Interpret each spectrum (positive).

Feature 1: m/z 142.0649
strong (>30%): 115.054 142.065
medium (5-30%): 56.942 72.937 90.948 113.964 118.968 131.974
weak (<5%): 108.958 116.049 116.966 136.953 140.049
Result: Composition C10H8N+; not identified further. Eluted at 494 s.

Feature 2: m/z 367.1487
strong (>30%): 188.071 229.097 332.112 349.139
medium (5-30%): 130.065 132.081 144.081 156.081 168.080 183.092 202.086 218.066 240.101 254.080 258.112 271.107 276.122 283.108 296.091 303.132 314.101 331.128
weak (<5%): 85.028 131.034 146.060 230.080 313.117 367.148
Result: [M+H]+ of C17H22N2O7; probably 1-beta-D-Glucopyranosyl-L-tryptophan, NC(Cc1cn(C2OC(CO)C(O)C(O)C2O)c2ccccc12)C(=O)O or a near isomer. Eluted at 487 s.
Chance of each structure for C17H22N2O7 [M+H]+: Tryptophan 2-C-mannoside, NC(Cc1c(C2OC(CO)C(O)C(O)C2O)[nH]c2ccccc12)C(=O)O: 0.30; 1-beta-D-Glucopyranosyl-L-tryptophan, NC(Cc1cn(C2OC(CO)C(O)C(O)C2O)c2ccccc12)C(=O)O: 0.22; O=C(O)C1Cc2c([nH]c3ccccc23)C(C(O)C(O)C(O)C(O)CO)N1: 0.03; none of these: 0.45
Peak assignments: 130.065: C9H8N+; 131.034: C5H7O4+; 132.081: C9H10N+; 144.081: C10H10N+; 146.060: C9H8NO+; 156.081: C11H10N+; 168.080: C12H10N+; 183.092: C12H11N2+; 188.071: C11H10NO2+; 202.086: C12H12NO2+; 218.066: C8H12NO6+; 229.097: C13H13N2O2+; 240.101: C15H14NO2+; 254.080: C15H12NO3+; 258.112: C15H16NO3+; 271.107: C15H15N2O3+ (C2H8O4 lost); 276.122: C15H18NO4+ (C2H5NO3 lost); 283.108: C16H15N2O3+ (CH8O4 lost); 296.091: C17H14NO4+ (H9NO3 lost); 303.132: C16H19N2O4+ (CH2O2 + H2O lost); 313.117: C17H17N2O4+ (3 H2O lost); 314.101: C17H16NO5+ (2 H2O + NH3 lost); 331.128: C17H19N2O5+ (2 H2O lost); 332.112: C17H18NO6+ (H2O + NH3 lost); 349.139: C17H21N2O6+ (H2O lost); 367.148: C17H23N2O7+ (precursor)

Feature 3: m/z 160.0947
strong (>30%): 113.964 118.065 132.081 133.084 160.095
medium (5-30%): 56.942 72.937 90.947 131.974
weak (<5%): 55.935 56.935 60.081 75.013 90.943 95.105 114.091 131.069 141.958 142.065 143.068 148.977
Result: Composition C10H11N2+; not identified further. What was isolated is the M+1 isotope of that ion. Eluted at 498 s.

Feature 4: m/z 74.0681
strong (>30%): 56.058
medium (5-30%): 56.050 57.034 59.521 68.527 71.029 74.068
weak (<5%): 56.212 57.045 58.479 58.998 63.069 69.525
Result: Composition C4H9O+; not identified further. What was isolated is the M+1 isotope of that ion. Eluted at 500 s.

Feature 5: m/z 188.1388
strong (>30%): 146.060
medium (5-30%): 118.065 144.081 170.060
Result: No confident match or formula. Eluted at 494 s.

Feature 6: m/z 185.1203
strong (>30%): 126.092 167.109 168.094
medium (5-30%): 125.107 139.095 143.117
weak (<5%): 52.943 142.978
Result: Precursor loses NH3 to 168.094, H2O to 167.109. Eluted at 490 s.

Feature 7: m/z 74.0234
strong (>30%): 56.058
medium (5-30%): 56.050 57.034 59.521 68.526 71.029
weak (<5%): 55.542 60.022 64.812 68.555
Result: Composition C2H4NO2+; not identified further. Possibly formed in the source. Eluted at 496 s.

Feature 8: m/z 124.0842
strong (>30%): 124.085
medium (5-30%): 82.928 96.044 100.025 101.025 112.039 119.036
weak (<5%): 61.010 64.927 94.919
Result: Not annotated. Eluted at 497 s.

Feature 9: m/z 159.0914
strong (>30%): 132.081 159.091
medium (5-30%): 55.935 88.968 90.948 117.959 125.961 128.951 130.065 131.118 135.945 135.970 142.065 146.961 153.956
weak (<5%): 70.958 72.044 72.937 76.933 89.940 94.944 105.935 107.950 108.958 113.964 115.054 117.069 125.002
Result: Reads as inorganic or metal-containing ion. Eluted at 500 s.

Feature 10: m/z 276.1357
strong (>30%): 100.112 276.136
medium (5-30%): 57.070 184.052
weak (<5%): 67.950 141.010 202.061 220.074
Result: Fragments with one fitting formula: 100.112 C6H14N+, 57.070 C4H9+. Tentative formulas, best first: C12H23NO4P+ (score 0.24, explains 60%). Eluted at 484 s.

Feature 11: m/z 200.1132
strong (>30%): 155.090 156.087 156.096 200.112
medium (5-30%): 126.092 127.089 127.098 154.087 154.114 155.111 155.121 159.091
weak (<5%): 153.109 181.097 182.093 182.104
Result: No annotation. Eluted at 495 s.

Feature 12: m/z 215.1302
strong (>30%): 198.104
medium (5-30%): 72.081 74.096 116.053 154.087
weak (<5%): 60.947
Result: Precursor loses NH3 to 198.104. Fragments with one fitting formula: 74.096 C4H12N+, 72.081 C4H10N+. Eluted at 500 s.

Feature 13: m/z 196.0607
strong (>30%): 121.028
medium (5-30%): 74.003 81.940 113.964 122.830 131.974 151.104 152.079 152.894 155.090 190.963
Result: Best ion formula, uncertain: C9H10NO4+. This ion alone may not settle the call. Eluted at 498 s.
Peak assignments: 121.028: C7H5O2+ (C2H5NO2 lost)

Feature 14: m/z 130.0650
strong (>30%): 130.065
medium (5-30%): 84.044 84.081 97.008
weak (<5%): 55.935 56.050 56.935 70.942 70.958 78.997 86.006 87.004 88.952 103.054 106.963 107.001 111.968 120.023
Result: Best ion formula, uncertain: C9H8N+. Eluted at 500 s.

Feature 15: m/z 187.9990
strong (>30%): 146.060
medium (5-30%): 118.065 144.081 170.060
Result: Unassigned. Eluted at 495 s.

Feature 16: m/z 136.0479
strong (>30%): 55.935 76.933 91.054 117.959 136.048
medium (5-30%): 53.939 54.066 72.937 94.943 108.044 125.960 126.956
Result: No confident match or formula. Eluted at 489 s.

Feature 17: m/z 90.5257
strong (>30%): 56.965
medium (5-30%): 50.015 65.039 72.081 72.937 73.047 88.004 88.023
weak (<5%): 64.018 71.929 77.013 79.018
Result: No annotation. Eluted at 498 s.

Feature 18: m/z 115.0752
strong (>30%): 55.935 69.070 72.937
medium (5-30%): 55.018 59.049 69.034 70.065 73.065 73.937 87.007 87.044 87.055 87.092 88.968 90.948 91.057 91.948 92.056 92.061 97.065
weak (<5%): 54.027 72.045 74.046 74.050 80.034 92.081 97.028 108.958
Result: Ion C6H11O2+, likely [M+H]+ of C6H10O2; structure open. Much of the strong signal is not assigned to this ion. Eluted at 490 s.

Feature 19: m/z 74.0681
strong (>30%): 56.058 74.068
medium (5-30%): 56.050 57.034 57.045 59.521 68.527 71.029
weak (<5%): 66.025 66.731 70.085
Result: Composition C4H9O+; not identified further. What was isolated is the M+1 isotope of that ion. Eluted at 493 s.

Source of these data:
Source: Homo sapiens
Preparation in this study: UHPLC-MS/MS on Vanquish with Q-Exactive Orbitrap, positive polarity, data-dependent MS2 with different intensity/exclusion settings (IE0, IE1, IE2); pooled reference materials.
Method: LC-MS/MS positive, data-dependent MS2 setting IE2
Material: plasma (reference material SRM 1950)
Dataset: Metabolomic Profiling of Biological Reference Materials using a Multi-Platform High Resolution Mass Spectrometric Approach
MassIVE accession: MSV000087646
